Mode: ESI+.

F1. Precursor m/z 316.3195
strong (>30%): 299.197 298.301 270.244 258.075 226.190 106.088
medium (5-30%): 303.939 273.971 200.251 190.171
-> Ion formula probably C19H42NO2+. Observed at 88.3 min.

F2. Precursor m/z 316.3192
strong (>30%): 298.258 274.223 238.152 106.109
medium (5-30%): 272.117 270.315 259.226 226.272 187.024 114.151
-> Ion formula probably C19H42NO2+. Observed at 87.2 min.

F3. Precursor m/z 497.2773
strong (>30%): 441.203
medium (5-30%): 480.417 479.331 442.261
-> Ion formula probably C28H43NaO4P+. This ion alone may not settle the call. Some main peaks are unassigned, so the spectrum may be mixed. Observed at 88.1 min.

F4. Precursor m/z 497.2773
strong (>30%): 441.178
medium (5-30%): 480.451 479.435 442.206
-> Composition C28H43NaO4P+; not identified further. This ion alone may not settle the call. Some main peaks are unassigned, so the spectrum may be mixed. Observed at 89.8 min.

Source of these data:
Species: Homo sapiens
Mass spectrometer: LTQ Orbitrap Velos
Preparation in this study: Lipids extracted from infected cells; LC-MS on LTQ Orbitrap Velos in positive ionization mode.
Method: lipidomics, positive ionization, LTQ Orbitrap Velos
Material: cells
Strain: 2B4
Time: 12 h post-infection
Treatment: mock infection
Dose: MOI 5
Study: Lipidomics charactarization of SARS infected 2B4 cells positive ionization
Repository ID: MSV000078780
